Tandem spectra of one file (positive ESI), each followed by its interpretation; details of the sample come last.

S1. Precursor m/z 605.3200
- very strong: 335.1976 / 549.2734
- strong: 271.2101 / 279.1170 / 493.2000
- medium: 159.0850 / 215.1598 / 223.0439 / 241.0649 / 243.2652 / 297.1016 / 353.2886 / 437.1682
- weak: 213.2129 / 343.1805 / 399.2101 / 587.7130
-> [M+H]+ of C33H50O6P2, probably Bis (2,4-di-tert-butylphenyl) pentaerythritol diphosphite, CC(C)(C)c1ccc(OP2OCC3(CO2)COP(Oc2ccc(C(C)(C)C)cc2C(C)(C)C)OC3)c(C(C)(C)C)c1. Observed at 65.9 min.
Peaks:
  m/z 437.1682 C22H31O5P2+
  m/z 353.2886 C25H37O+
  m/z 271.2101 C19H27O+
Ranked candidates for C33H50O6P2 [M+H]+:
  79% Bis (2,4-di-tert-butylphenyl) pentaerythritol diphosphite, CC(C)(C)c1ccc(OP2OCC3(CO2)COP(Oc2ccc(C(C)(C)C)cc2C(C)(C)C)OC3)c(C(C)(C)C)c1
  21% other

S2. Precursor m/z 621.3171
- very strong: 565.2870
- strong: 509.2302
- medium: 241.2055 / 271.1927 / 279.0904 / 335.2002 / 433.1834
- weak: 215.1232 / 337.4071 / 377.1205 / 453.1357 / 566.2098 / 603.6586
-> C33H51O7P2+; most likely C33H50O7P2 as [M+H]+. No structure assigned. Class: Benzene and substituted derivatives. This scan alone may not settle the call. Observed at 65.9 min.
Peaks:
  m/z 565.2870 C30H47O6P2+ (loss of C3H4O)
  m/z 509.2302 C26H39O6P2+
  m/z 271.1927 C15H27O4+
Ranked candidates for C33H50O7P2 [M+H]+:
  29% CC(C)(C)c1ccc(OP2OCC3(CO2)COP(=O)(Oc2ccc(C(C)(C)C)cc2C(C)(C)C)OC3)c(C(C)(C)C)c1
  3% CC(C)(C)c1ccc(OP2(=O)OCC3(CO2)COP(=O)(c2ccc(C(C)(C)C)cc2C(C)(C)C)OC3)c(C(C)(C)C)c1 (in silico)
  68% other

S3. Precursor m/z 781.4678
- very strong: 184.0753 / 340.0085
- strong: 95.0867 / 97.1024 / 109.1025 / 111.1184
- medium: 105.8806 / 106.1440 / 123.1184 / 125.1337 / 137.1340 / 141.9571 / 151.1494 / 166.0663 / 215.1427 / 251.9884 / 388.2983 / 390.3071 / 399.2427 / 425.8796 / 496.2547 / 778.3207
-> Fragments with one fitting formula: 151.1494 C11H19+, 137.1340 C10H17+, 125.1337 C9H17+, 123.1184 C9H15+, 111.1184 C8H15+, 109.1025 C8H13+, 97.1024 C7H13+, 95.0867 C7H11+. Observed at 66.0 min.

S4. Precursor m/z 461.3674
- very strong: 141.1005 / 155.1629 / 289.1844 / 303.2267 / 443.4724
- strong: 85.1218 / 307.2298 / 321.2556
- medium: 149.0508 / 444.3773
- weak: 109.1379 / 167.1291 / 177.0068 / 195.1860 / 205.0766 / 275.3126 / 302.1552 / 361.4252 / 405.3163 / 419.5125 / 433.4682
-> Best ion formula, uncertain: C29H49O4+. Some main peaks are unassigned, so the spectrum may be mixed. Observed at 66.1 min.

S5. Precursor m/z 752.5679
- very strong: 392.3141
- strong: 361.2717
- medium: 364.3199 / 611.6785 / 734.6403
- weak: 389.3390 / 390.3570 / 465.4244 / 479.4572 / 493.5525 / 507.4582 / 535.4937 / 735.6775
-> Best ion formula, uncertain: C43H79NO7P+. Observed at 66.2 min.

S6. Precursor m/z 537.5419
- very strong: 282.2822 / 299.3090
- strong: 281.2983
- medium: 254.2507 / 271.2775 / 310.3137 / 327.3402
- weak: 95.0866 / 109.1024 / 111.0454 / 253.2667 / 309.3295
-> C34H69N2O2+; most likely C34H68N2O2 as [M+H]+. No structure assigned. Observed at 66.2 min.
Peaks:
  m/z 327.3402 C20H43N2O+
  m/z 310.3137 C20H40NO+
  m/z 309.3295 C20H41N2+
  m/z 299.3090 C18H39N2O+
  m/z 282.2822 C18H36NO+
  m/z 281.2983 C18H37N2+
  m/z 271.2775 C16H35N2O+
  m/z 254.2507 C16H32NO+
  m/z 253.2667 C16H33N2+
Ranked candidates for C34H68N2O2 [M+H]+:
  30% N-[2-(hexadecanoylamino)ethyl]hexadecanamide, CCCCCCCCCCCCCCCC(=O)NCCNC(=O)CCCCCCCCCCCCCCC
  4% CCCCCCCCCCCCCCCCCC(=O)NCCNC(=O)CCCCCCCCCCCCC (in silico)
  66% other

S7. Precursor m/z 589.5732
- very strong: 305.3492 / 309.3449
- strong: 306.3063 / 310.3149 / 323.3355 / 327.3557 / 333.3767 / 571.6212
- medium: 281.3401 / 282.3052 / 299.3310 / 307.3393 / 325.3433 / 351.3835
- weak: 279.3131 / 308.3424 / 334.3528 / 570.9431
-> Ion formula C38H73N2O2+; adduct and structure open. This scan alone may not settle the call. Some main peaks are unassigned, so the spectrum may be mixed. Observed at 66.3 min.

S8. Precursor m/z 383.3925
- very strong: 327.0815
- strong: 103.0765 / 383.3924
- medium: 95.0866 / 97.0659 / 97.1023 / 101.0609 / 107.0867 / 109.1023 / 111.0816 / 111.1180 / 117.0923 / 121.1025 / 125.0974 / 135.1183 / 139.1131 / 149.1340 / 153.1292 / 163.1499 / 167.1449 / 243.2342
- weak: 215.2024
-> C25H51O2+; most likely C25H50O2 as [M+H]+. No structure assigned. Observed at 66.4 min.

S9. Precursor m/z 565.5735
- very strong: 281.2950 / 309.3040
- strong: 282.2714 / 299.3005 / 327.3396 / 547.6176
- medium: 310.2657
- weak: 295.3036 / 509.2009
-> Ion formula C36H73N2O2+; adduct and structure open. This scan alone may not settle the call. Observed at 66.5 min.

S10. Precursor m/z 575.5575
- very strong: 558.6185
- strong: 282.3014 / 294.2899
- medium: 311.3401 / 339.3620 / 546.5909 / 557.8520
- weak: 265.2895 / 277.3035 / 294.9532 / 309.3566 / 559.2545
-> Ion formula C37H71N2O2+; adduct and structure open. This scan alone may not settle the call. Some main peaks are unassigned, so the spectrum may be mixed. Observed at 66.5 min.

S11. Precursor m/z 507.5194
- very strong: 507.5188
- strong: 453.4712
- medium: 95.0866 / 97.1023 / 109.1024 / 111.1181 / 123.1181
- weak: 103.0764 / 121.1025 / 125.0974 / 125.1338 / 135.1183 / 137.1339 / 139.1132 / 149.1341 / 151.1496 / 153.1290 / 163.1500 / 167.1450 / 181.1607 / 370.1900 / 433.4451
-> Best ion formula, uncertain: C34H67O2+. Observed at 66.5 min.
Peaks:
  m/z 507.5188 C34H67O2+ (precursor)
  m/z 453.4712 C30H61O2+ (loss of C4H6)
  m/z 433.4451 C30H57O+ (loss of C4H10O)
  m/z 181.1607 C12H21O+
  m/z 167.1450 C11H19O+
  m/z 163.1500 C12H19+
  m/z 153.1290 C10H17O+
  m/z 151.1496 C11H19+
  m/z 149.1341 C11H17+
  m/z 139.1132 C9H15O+
  m/z 137.1339 C10H17+
  m/z 135.1183 C10H15+
  m/z 125.1338 C9H17+
  m/z 125.0974 C8H13O+
  m/z 123.1181 C9H15+
  m/z 121.1025 C9H13+
  m/z 111.1181 C8H15+
  m/z 109.1024 C8H13+
  m/z 103.0764 C5H11O2+
  m/z 97.1023 C7H13+
  m/z 95.0866 C7H11+

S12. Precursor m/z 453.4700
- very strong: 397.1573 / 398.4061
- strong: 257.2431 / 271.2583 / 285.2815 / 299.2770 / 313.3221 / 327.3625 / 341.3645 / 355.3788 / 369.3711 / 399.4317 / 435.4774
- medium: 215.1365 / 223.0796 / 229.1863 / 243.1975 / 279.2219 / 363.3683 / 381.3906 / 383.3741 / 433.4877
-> Best ion formula, uncertain: C30H61O2+. Some main peaks are unassigned, so the spectrum may be mixed. Observed at 66.7 min.

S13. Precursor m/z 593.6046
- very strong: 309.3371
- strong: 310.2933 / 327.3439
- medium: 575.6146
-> Ion formula C38H77N2O2+; adduct and structure open. This scan alone may not settle the call. Observed at 66.7 min.

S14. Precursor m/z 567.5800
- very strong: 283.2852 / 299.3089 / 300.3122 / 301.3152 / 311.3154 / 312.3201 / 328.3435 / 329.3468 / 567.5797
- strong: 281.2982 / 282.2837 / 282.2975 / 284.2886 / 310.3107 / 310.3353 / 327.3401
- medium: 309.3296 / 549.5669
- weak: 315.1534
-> Best ion formula, uncertain: C36H73N2O2+. What was isolated is the M+2 isotope of that ion. Observed at 66.7 min.

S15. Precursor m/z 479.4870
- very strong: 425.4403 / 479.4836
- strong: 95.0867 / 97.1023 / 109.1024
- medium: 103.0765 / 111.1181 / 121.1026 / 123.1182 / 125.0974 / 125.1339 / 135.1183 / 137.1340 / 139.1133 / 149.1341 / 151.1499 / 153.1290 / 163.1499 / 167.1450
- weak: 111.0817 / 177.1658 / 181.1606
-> Formula candidates: C32H63O2+, score 0.75. Assuming C32H63O2+: main product ions: 425.4403 C28H57O2+, 181.1606 C12H21O+, 177.1658 C13H21+, 167.1450 C11H19O+, 163.1499 C12H19+, 153.1290 C10H17O+, 151.1499 C11H19+, 149.1341 C11H17+, 139.1133 C9H15O+, 137.1340 C10H17+, 135.1183 C10H15+, 125.1339 C9H17+, 125.0974 C8H13O+, 123.1182 C9H15+, 121.1026 C9H13+, 111.1181 C8H15+, 111.0817 C7H11O+, 109.1024 C8H13+, 103.0765 C5H11O2+, 97.1023 C7H13+, 95.0867 C7H11+. Observed at 66.8 min.

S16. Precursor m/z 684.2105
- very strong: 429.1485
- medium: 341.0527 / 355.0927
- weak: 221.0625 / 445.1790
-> Reads as siloxane background ion. This scan alone may not settle the call. Observed at 67.0 min.

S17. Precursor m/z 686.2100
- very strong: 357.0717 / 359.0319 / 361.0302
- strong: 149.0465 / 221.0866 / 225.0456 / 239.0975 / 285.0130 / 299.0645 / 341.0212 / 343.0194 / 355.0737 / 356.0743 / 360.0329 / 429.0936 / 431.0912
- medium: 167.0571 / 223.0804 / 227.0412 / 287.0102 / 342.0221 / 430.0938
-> Reads as siloxane background ion. Observed at 67.0 min.

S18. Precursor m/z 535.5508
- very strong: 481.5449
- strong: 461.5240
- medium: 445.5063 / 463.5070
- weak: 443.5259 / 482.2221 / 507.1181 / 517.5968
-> Reads as inorganic or metal-containing ion. Observed at 67.2 min.

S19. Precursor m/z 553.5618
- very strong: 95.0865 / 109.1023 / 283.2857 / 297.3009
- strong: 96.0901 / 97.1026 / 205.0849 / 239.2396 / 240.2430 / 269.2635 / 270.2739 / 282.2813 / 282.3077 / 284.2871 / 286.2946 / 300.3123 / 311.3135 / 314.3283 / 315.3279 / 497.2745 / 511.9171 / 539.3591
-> Fragments with one fitting formula: 109.1023 C8H13+, 97.1026 C7H13+, 95.0865 C7H11+. Observed at 67.2 min.

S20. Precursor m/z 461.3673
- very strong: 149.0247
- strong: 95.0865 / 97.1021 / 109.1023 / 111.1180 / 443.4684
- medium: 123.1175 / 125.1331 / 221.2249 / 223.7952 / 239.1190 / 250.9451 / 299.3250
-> C29H49O4+; most likely C29H48O4 as [M+H]+. No structure assigned. Observed at 67.3 min.
Peaks:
  m/z 149.0247 C8H5O3+
  m/z 125.1331 C9H17+
  m/z 123.1175 C9H15+
  m/z 111.1180 C8H15+
  m/z 109.1023 C8H13+
  m/z 97.1021 C7H13+
  m/z 95.0865 C7H11+
Ranked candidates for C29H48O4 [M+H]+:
  19% 1-O-decyl 2-O-undecyl benzene-1,2-dicarboxylate, CCCCCCCCCCCOC(=O)c1ccccc1C(=O)OCCCCCCCCCC
  7% 2-henicosoxycarbonylbenzoic acid, CCCCCCCCCCCCCCCCCCCCCOC(=O)c1ccccc1C(=O)O
  3% 1-O-decyl 2-O-(9-methyldecyl) benzene-1,2-dicarboxylate, CCCCCCCCCCOC(=O)c1ccccc1C(=O)OCCCCCCCCC(C)C
  71% other

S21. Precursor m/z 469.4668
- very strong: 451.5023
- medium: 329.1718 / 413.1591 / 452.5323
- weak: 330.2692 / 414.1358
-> Best ion formula, uncertain: C30H61O3+. This scan alone may not settle the call. Observed at 67.3 min.

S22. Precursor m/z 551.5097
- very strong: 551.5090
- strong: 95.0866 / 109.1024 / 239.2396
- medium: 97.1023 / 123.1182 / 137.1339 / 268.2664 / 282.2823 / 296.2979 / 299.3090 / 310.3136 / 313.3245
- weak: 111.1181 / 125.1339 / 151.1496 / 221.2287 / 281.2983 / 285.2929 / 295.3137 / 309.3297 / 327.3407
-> Ion formula C35H67O4+; adduct and structure open. Observed at 67.4 min.
Peaks:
  m/z 551.5090 C35H67O4+ (precursor)
  m/z 239.2396 C16H31O+
  m/z 221.2287 C16H29+
  m/z 151.1496 C11H19+
  m/z 137.1339 C10H17+
  m/z 125.1339 C9H17+
  m/z 123.1182 C9H15+
  m/z 111.1181 C8H15+
  m/z 109.1024 C8H13+
  m/z 97.1023 C7H13+
  m/z 95.0866 C7H11+

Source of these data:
Organism: Mus musculus
Mass spectrometer: LTQ Orbitrap Velos
Preparation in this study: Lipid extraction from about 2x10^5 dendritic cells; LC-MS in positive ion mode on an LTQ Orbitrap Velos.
Treatment: mock inoculum
Method: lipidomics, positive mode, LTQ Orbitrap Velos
Material: dendritic cells
Time: 4 h
Title: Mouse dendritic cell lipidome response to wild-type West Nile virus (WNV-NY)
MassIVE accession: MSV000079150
